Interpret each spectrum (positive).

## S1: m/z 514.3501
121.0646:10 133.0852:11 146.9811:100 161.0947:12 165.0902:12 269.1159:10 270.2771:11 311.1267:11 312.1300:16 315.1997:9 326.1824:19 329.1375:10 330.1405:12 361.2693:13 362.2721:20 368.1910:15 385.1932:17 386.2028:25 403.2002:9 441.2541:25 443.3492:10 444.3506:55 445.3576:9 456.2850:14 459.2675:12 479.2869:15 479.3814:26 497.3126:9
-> Ion formula probably C31H48NO5+. A better scan would help confirm this. Some main peaks are unassigned, so the spectrum may be mixed. Eluted at 20.4 min.

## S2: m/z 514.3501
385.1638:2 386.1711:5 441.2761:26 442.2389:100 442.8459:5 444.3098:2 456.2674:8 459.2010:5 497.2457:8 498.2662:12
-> Ion formula probably C31H48NO5+. A better scan would help confirm this. Some main peaks are unassigned, so the spectrum may be mixed. Eluted at 20.4 min.

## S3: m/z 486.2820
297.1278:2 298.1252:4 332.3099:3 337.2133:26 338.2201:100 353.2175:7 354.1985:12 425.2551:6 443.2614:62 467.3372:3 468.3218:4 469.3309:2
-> Ion formula probably C28H40NO6+. A better scan would help confirm this. Some main peaks are unassigned, so the spectrum may be mixed. Eluted at 20.4 min.

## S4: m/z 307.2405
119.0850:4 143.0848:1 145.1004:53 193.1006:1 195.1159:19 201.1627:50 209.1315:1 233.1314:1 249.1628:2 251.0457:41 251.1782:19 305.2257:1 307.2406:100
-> Mass differences fit C4H8 to 251.1782. By mass alone: 145.1004 C11H13+, 119.0850 C9H11+. Formula: undetermined. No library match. Eluted at 20.6 min.

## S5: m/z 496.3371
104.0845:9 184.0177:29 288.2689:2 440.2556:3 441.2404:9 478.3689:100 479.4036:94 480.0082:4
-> Ion formula C24H51NO7P+; adduct and structure open. A better scan would help confirm this. Some main peaks are unassigned, so the spectrum may be mixed. Eluted at 20.6 min.

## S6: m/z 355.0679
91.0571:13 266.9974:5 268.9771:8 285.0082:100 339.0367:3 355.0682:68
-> Likely siloxane background ion. Eluted at 20.7 min.

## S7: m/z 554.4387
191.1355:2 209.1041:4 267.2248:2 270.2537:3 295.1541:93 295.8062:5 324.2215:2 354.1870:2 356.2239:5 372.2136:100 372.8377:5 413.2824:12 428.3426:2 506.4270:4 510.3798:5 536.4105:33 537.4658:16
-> Ion formula C32H60NO6+; adduct and structure open. A better scan would help confirm this. Eluted at 21.0 min.

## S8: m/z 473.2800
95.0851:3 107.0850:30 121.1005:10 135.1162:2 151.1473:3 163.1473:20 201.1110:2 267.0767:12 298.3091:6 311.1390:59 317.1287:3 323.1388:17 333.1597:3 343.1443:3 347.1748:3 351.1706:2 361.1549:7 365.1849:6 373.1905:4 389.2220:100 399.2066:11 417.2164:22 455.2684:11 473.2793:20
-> By mass alone: 163.1473 C12H19+, 121.1005 C9H13+, 107.0850 C8H11+. Candidate ion formulas, none certain: C28H42O4P+ 0.17. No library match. Eluted at 21.1 min.

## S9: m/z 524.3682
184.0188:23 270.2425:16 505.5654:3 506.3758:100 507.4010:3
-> Ion formula probably C26H55NO7P+. A better scan would help confirm this. Some main peaks are unassigned, so the spectrum may be mixed. Eluted at 21.2 min.

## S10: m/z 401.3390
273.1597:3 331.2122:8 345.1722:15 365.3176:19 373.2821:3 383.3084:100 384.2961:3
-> Ion formula C27H45O2+; adduct and structure open. A better scan would help confirm this. Some main peaks are unassigned, so the spectrum may be mixed. Eluted at 21.2 min.

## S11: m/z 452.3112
133.0853:5 155.0097:3 280.2985:100[C19H38N+ loss of C3H9O6P] 298.3092:44[C19H40NO+ loss of C3H7O5P] 378.2749:11[C19H41NO4P+ loss of C3H6O2] 434.3010:20[C22H45NO5P+ loss of H2O] 452.3142:13[C22H47NO6P+ precursor]
-> Tentatively the lipid LPE O-17:1 (C22H46NO6P, [M+H]+). Eluted at 21.2 min.

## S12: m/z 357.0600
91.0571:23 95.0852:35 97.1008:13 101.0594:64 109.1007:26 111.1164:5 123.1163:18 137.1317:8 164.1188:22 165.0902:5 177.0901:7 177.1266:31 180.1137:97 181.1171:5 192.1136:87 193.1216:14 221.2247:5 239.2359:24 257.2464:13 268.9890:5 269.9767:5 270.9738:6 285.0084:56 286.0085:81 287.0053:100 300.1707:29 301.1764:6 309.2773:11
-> By mass alone: 137.1317 C10H17+, 123.1163 C9H15+, 111.1164 C8H15+, 109.1007 C8H13+, 101.0594 C5H9O2+, 97.1008 C7H13+, 95.0852 C7H11+. Formula: undetermined. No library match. Eluted at 21.4 min.

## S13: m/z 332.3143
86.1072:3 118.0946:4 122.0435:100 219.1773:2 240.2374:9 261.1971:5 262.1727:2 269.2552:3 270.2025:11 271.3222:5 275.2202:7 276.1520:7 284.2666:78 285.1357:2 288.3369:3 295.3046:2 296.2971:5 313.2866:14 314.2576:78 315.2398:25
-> Ion formula C19H42NO3+; adduct and structure open. A better scan would help confirm this. Some main peaks are unassigned, so the spectrum may be mixed. Eluted at 21.5 min.

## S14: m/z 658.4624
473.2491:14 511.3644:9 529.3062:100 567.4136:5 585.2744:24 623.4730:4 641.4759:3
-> Ion formula C39H64NO7+; adduct and structure open. A better scan would help confirm this. Eluted at 21.7 min.

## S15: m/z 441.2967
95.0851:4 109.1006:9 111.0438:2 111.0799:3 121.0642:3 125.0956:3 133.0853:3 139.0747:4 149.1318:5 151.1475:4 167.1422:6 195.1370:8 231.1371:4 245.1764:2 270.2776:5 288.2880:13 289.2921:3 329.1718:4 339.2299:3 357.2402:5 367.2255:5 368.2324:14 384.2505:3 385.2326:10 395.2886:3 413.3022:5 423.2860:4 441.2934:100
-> Mass differences fit H2O to 423.2860, CO to 413.3022. By mass alone: 167.1422 C11H19O+, 151.1475 C11H19+, 149.1318 C11H17+, 133.0853 C6H13O3+, 125.0956 C8H13O+, 121.0642 C8H9O+, 111.0799 C7H11O+, 111.0438 C6H7O2+, 109.1006 C8H13+, 95.0851 C7H11+. Possible markers: 133.0853 (polyethylene glycol unit). Formula: undetermined. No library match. Eluted at 21.7 min.

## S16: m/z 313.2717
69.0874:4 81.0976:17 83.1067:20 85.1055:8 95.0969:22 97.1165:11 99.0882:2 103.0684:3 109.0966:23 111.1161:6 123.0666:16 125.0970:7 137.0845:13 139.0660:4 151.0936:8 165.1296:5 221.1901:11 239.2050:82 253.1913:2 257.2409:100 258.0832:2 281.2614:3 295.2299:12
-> Ion formula probably C19H37O3+. A better scan would help confirm this. Some main peaks are unassigned, so the spectrum may be mixed. Eluted at 21.7 min.

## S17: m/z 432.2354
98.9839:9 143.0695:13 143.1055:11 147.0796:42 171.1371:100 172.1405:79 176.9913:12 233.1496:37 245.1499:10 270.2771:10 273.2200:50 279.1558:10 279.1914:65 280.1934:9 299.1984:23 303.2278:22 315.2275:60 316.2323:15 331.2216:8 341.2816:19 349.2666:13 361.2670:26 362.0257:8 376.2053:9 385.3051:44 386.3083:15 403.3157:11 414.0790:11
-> By mass alone: 171.1371 C10H19O2+, 143.0695 C7H11O3+. Formula: undetermined. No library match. Eluted at 21.8 min.

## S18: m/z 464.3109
95.0850:9[C7H11+] 97.1009:5[C7H13+] 98.9835:6[H4O4P+] 109.1007:7[C8H13+] 111.1165:3 123.1164:4 124.9995:7[C2H6O4P+] 126.0214:3 137.1306:3 155.0096:100[C3H8O5P+] 171.1371:6[C10H19O2+] 177.0902:42[C11H13O2+] 180.0421:4[C5H11NO4P+] 184.0728:11[C5H15NO4P+] 267.2664:8[C18H35O+ loss of C5H12NO5P] 270.2765:3 292.2987:59[C20H38N+ loss of C3H9O6P] 310.3091:82[C20H40NO+ loss of C3H7O5P] 314.3048:3 341.3028:13[C21H41O3+ loss of C2H6NO3P] 366.3347:3 390.2723:7 421.2672:5 427.3135:8 428.3181:7 436.3268:3 446.3027:7[C23H45NO5P+ loss of H2O] 464.3076:30[C23H47NO6P+ precursor]
-> Ion C23H47NO6P+, likely [M+H]+ of C23H46NO6P; structure open. Class: Glycerophospholipids. Eluted at 22.0 min.

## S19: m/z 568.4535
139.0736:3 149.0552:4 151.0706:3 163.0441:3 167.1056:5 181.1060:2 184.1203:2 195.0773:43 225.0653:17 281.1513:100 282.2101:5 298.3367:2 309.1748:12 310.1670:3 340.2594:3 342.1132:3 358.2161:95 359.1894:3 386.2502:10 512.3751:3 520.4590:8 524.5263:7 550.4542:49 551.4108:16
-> Ion formula probably C33H62NO6+. A better scan would help confirm this. Eluted at 22.1 min.

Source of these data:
Source: Homo sapiens
Acquired on: LTQ Orbitrap Velos
Preparation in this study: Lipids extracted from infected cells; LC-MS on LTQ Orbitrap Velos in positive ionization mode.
This injection: strain: 2B4; method: lipidomics, positive ionization, LTQ Orbitrap Velos; treatment: mock infection; time: 72 h post-infection; dose: MOI 5; material: cells
Dataset: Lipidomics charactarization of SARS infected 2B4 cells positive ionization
